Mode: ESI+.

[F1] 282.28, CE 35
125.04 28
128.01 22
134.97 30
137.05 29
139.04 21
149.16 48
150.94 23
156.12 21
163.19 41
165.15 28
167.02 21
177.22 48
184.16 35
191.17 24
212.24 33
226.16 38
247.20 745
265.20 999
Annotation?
Best ion formula, uncertain: C18H36NO+. This scan alone may not settle the call. Retention 104.9 min.

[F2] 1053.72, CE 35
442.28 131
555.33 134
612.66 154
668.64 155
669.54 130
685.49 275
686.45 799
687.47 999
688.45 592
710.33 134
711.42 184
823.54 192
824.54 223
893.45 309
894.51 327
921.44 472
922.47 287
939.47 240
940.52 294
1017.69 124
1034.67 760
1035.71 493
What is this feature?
Best ion formula, uncertain: C53H97N8O13+. This ion alone may not settle the call. (p = 0.86). Retention 105.0 min.

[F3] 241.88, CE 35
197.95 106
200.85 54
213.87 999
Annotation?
Reads as inorganic or metal-containing ion. (p = 0.65). Retention 105.5 min.

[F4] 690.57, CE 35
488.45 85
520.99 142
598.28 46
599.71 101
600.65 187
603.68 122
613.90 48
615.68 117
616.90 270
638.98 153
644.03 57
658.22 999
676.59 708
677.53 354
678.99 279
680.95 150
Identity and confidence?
Reads as inorganic or metal-containing ion. (p = 0.65) The spectrum may be mixed. Retention 105.5 min.

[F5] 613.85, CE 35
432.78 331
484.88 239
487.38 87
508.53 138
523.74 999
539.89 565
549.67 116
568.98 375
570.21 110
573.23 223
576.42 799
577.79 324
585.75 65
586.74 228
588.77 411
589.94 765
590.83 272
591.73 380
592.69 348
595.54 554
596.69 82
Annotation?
Reads as inorganic or metal-containing ion. (p = 0.65) The spectrum may be mixed. Retention 105.7 min.

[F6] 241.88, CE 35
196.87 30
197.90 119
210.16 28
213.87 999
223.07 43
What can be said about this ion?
Reads as inorganic or metal-containing ion. (p = 0.65) The spectrum may be mixed. Retention 106.0 min.

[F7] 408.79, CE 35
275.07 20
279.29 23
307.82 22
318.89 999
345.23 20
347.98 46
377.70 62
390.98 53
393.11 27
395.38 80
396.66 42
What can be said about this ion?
Reads as inorganic or metal-containing ion. (p = 0.65). Retention 106.1 min.

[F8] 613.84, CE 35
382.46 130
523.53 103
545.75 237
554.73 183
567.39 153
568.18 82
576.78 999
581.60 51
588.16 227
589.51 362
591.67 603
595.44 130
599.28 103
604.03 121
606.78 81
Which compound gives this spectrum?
Reads as inorganic or metal-containing ion. (p = 0.65) The spectrum may be mixed. Retention 106.2 min.

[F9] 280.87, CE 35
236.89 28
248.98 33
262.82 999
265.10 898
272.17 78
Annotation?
Reads as inorganic or metal-containing ion. This scan alone may not settle the call. (p = 0.78). Retention 106.2 min.

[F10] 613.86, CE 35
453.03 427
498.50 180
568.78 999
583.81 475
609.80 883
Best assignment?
Reads as inorganic or metal-containing ion. (p = 0.65). Retention 106.5 min.

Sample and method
Listed for the study as a whole: food metagenome, blank sample
Instrument: LTQ-FT (Thermo Fisher Scientific)
Sample: organism: food metagenome; food: Natto
Dataset: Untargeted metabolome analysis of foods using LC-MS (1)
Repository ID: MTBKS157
